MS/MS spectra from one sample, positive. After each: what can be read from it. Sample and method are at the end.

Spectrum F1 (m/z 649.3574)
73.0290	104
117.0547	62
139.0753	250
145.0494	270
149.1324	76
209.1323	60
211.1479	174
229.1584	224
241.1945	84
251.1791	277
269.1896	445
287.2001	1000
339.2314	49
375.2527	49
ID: Tentative composition C35H53O11+. Confidence 0.81. Retention 6.0 min.
Peak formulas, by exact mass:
- 73.0290 = C3H5O2+
- 117.0547 = C5H9O3+
- 139.0753 = C8H11O2+
- 149.1324 = C11H17+
- 209.1323 = C16H17+
- 211.1479 = C16H19+
- 229.1584 = C16H21O+
- 241.1945 = C18H25+
- 339.2314 = C23H31O2+
- 375.2527 = C23H35O4+

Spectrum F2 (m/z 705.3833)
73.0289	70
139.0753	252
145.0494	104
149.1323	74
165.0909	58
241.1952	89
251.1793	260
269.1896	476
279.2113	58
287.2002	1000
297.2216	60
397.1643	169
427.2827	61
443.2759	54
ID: Tentative composition C38H57O12+. Confidence 0.69. Retention 6.0 min.
Peak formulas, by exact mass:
- 73.0289 = C3H5O2+
- 139.0753 = C8H11O2+
- 149.1323 = C11H17+
- 165.0909 = C10H13O2+
- 241.1952 = C18H25+
- 279.2113 = C21H27+
- 297.2216 = C21H29O+
- 397.1643 = C23H25O6+

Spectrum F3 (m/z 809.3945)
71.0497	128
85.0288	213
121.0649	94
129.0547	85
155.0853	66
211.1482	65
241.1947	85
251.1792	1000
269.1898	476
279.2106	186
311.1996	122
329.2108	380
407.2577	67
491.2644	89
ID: Tentative composition C41H61O16+. Confidence 0.78. Retention 6.1 min.
Peak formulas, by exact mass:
- 71.0497 = C4H7O+
- 85.0288 = C4H5O2+
- 121.0649 = C8H9O+
- 155.0853 = C12H11+
- 211.1482 = C16H19+
- 241.1947 = C18H25+
- 279.2106 = C21H27+
- 311.1996 = C21H27O2+
- 329.2108 = C21H29O3+
- 407.2577 = C27H35O3+
- 491.2644 = C27H39O8+

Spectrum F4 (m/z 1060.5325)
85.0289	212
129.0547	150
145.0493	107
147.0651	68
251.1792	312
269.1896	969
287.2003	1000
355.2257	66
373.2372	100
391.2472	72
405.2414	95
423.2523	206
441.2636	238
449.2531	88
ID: Tentative composition C51H82NO22+. Confidence 0.51. Retention 6.1 min.
Peak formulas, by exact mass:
- 85.0289 = C4H5O2+
- 147.0651 = C6H11O4+
- 355.2257 = C23H31O3+
- 373.2372 = C23H33O4+
- 391.2472 = C23H35O5+
- 405.2414 = C27H33O3+
- 423.2523 = C27H35O4+
- 441.2636 = C27H37O5+
- 449.2531 = C25H37O7+

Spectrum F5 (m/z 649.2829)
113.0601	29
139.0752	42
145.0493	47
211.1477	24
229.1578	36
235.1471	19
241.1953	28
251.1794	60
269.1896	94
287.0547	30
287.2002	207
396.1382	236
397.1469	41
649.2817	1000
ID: C31H46NaO13+; most likely C31H46O13 as [M+Na]+. No structure assigned. Another ion of the same compound would help confirm this. Confidence 0.83. Retention 6.2 min.
Peak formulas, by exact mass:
- 113.0601 = C6H9O2+
- 139.0752 = C8H11O2+
- 211.1477 = C16H19+
- 229.1578 = C16H21O+
- 241.1953 = C18H25+
- 287.0547 = C15H11O6+
- 396.1382 = C17H25NaO9+•
- 397.1469 = C17H26NaO9+
- 649.2817 = C31H46NaO13+ (precursor)

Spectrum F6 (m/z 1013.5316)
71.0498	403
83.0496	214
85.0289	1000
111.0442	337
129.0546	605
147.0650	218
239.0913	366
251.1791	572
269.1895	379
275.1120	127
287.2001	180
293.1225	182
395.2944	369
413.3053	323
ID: Tentatively CC1CCC2(OC1)OC1CC3C4CC=C5CC(OC6OC(CO)C(O)C(O)C6OC6OC(C)C(OC7OC(C)C(OC8OC(C)C(O)C(O)C8O)C(O)C7O)C(O)C6O)CCC5(C)C4CCC3(C)C1(O)C2C or a related isomer (C51H82O21, [M+H-H2O]+). Class: Steroids and steroid derivatives. Confidence 0.52. Retention 6.2 min.
Peak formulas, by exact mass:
- 71.0498 = C4H7O+
- 83.0496 = C5H7O+
- 85.0289 = C4H5O2+
- 111.0442 = C6H7O2+
- 147.0650 = C6H11O4+
- 239.0913 = C12H15O5+
- 275.1120 = C12H19O7+
- 293.1225 = C12H21O8+
- 395.2944 = C27H39O2+
- 413.3053 = C27H41O3+

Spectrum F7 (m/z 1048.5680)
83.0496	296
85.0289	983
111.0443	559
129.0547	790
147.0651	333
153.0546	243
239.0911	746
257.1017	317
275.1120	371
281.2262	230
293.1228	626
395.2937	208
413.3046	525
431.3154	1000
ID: [M+NH4]+ of C51H82O21; probably Chonglou Saponin VII, CC1CCC2(OC1)OC1CC3C4CC=C5CC(OC6OC(CO)C(OC7OC(C)C(OC8OC(C)C(O)C(O)C8O)C(O)C7O)C(O)C6OC6OC(C)C(O)C(O)C6O)CCC5(C)C4CCC3(C)C1(O)C2C or a near isomer. Class: Steroids and steroid derivatives. Confidence 0.83. Retention 6.2 min.
Peak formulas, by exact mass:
- 83.0496 = C5H7O+
- 85.0289 = C4H5O2+
- 111.0443 = C6H7O2+
- 147.0651 = C6H11O4+
- 153.0546 = C8H9O3+
- 239.0911 = C12H15O5+
- 257.1017 = C12H17O6+
- 275.1120 = C12H19O7+
- 281.2262 = C21H29+
- 293.1228 = C12H21O8+
- 395.2937 = C27H39O2+
- 413.3046 = C27H41O3+
- 431.3154 = C27H43O4+

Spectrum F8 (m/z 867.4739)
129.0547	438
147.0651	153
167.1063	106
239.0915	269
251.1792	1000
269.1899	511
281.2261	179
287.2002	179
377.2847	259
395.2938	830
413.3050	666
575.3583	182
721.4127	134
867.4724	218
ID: Tentative composition C45H71O16+. Class: Steroids and steroid derivatives. Confidence 0.63. Retention 6.3 min.
Peak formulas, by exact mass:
- 147.0651 = C6H11O4+
- 167.1063 = C10H15O2+
- 239.0915 = C12H15O5+
- 281.2261 = C21H29+
- 377.2847 = C27H37O+
- 395.2938 = C27H39O2+
- 413.3050 = C27H41O3+
- 575.3583 = C33H51O8+
- 867.4724 = C45H71O16+ (precursor)

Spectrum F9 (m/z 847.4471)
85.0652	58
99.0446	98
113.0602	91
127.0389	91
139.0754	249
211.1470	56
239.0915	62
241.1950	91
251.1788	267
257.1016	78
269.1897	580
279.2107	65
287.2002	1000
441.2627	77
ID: Fragments with one fitting formula: 139.0754 C8H11O2+, 113.0602 C6H9O2+, 85.0652 C5H9O+. Retention 6.3 min.

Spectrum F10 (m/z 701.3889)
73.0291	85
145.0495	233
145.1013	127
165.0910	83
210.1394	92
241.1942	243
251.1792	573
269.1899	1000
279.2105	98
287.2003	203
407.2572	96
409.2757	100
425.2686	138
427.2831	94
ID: Tentative composition C39H57O11+. Confidence 0.76. Retention 6.4 min.
Peak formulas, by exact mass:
- 73.0291 = C3H5O2+
- 145.1013 = C11H13+
- 165.0910 = C10H13O2+
- 241.1942 = C18H25+
- 279.2105 = C21H27+
- 407.2572 = C27H35O3+
- 425.2686 = C27H37O4+
- 427.2831 = C27H39O4+

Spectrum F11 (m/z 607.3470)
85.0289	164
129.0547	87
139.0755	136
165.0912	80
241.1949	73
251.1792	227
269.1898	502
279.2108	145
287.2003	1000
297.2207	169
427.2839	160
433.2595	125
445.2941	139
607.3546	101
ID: C33H51O10+; most likely C33H50O10 as [M+H]+. No structure assigned. Class: Steroids and steroid derivatives. Confidence 0.72. Retention 6.4 min.
Peak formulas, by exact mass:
- 85.0289 = C4H5O2+
- 139.0755 = C8H11O2+
- 165.0912 = C10H13O2+
- 241.1949 = C18H25+
- 279.2108 = C21H27+
- 297.2207 = C21H29O+
- 427.2839 = C27H39O4+
- 433.2595 = C25H37O6+
- 445.2941 = C27H41O5+
- 607.3546 = C33H51O10+ (precursor)

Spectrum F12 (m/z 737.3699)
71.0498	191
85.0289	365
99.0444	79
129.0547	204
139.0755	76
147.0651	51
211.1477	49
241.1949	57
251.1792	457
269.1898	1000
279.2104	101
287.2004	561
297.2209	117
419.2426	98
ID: Tentative composition C36H58NaO14+. Another ion of the same compound would help confirm this. Confidence 0.51. Retention 6.4 min.
Peak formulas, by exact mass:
- 71.0498 = C4H7O+
- 85.0289 = C4H5O2+
- 99.0444 = C5H7O2+
- 139.0755 = C8H11O2+
- 147.0651 = C6H11O4+
- 211.1477 = C16H19+
- 241.1949 = C18H25+
- 279.2104 = C21H27+
- 297.2209 = C21H29O+
- 419.2426 = C24H35O6+

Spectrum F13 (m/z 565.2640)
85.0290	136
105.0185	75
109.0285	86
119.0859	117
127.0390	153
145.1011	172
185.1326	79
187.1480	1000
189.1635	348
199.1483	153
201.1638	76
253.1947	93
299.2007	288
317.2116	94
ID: Tentative composition C29H41O11+. Confidence 0.78. Retention 6.4 min.
Peak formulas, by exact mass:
- 85.0290 = C4H5O2+
- 105.0185 = C3H5O4+
- 109.0285 = C6H5O2+
- 119.0859 = C9H11+
- 145.1011 = C11H13+
- 185.1326 = C14H17+
- 187.1480 = C14H19+
- 189.1635 = C14H21+
- 199.1483 = C15H19+
- 201.1638 = C15H21+
- 253.1947 = C19H25+
- 299.2007 = C20H27O2+
- 317.2116 = C20H29O3+

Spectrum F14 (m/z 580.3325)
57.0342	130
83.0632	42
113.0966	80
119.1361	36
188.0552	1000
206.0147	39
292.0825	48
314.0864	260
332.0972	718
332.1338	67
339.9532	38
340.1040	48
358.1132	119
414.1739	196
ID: Composition C27H50NO12+; not identified further. A better scan would help confirm this. Confidence 0.95. Retention 6.5 min.
Peak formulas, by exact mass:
- 57.0342 = C3H5O+
- 113.0966 = C7H13O+
- 188.0552 = C7H10NO5+
- 292.0825 = C14H14NO6+
- 314.0864 = C13H16NO8+
- 332.1338 = C14H22NO8+

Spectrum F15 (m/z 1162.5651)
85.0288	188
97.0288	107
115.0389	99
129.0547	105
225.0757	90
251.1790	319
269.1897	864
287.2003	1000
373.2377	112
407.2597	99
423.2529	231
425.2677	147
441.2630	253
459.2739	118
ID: Fragments with one fitting formula: 115.0389 C5H7O3+, 97.0288 C5H5O2+, 85.0288 C4H5O2+. Retention 6.5 min.

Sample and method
Species: Arisaema triphyllum
Acquired on: Orbitrap Fusion
Material: flower
Setting: botanical garden, adult live plants
Project: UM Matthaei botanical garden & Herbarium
